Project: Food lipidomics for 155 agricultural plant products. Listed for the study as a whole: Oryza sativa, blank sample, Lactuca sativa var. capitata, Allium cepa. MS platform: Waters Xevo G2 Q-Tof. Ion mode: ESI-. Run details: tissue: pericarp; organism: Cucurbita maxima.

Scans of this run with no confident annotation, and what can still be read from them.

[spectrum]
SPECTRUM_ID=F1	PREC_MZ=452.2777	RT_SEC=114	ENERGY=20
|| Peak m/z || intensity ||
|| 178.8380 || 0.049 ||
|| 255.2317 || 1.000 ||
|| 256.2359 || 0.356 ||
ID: Likely the lipid LPE 16:0 (C21H44NO7P, [M-H]-). Estimated probability 0.77.

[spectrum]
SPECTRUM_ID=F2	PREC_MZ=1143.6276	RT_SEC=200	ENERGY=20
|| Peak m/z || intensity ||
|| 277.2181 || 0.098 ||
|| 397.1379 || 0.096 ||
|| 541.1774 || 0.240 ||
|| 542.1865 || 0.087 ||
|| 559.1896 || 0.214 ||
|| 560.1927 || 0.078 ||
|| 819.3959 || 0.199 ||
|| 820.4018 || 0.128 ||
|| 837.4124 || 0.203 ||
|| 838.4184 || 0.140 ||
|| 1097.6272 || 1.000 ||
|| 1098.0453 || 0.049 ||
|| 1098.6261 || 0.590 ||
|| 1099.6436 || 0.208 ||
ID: Mass differences fit CO2 to 1099.6436, CH2O2 to 1097.6272.

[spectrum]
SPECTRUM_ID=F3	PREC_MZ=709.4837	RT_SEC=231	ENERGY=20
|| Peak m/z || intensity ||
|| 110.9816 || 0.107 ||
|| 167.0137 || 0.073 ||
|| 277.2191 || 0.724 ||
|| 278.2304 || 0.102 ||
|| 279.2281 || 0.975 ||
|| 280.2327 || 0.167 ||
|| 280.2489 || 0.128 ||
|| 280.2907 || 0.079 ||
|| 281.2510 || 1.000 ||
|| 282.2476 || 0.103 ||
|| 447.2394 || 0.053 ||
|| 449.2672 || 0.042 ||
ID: The ion is C40H70O8P-. A better scan would help confirm this.

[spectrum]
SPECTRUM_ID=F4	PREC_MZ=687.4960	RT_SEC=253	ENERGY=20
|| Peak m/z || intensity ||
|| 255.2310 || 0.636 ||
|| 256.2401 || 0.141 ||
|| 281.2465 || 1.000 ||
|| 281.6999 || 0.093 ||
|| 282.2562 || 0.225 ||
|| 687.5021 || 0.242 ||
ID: Best ion formula, uncertain: C38H72O8P-. This ion alone may not settle the call.

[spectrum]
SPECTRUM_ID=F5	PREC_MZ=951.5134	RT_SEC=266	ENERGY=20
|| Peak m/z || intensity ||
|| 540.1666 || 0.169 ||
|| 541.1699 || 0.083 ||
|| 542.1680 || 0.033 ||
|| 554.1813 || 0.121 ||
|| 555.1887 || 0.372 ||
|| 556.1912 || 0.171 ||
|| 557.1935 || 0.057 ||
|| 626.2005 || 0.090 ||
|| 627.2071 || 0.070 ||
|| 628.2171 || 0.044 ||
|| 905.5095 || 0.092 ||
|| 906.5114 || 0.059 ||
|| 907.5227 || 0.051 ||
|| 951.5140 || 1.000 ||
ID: Mass differences fit CO2 to 907.5227, CH2O2 to 905.5095.

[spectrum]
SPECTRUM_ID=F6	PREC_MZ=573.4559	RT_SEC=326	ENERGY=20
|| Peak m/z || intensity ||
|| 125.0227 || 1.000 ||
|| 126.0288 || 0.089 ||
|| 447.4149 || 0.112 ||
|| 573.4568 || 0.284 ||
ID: Best ion formula, uncertain: C36H61O5-. A better scan would help confirm this. Much of the strong signal is not assigned to this ion.

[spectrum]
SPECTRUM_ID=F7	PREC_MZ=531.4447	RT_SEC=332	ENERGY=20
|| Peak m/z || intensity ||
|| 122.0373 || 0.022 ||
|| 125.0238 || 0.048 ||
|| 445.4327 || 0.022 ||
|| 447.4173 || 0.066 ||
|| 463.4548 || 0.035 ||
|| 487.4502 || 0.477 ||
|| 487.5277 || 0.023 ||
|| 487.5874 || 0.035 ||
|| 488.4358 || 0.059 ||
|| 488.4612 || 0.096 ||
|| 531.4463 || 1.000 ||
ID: Tentative formulas, best first: C34H59O4- 0.60. Top candidate: [M-H]- of C34H60O4.

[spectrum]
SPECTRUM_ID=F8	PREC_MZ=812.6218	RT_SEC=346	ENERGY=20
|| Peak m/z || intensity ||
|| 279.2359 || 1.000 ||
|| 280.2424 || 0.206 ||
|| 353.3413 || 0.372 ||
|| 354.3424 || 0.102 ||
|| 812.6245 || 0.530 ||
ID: The ion is C46H87NO8P-.
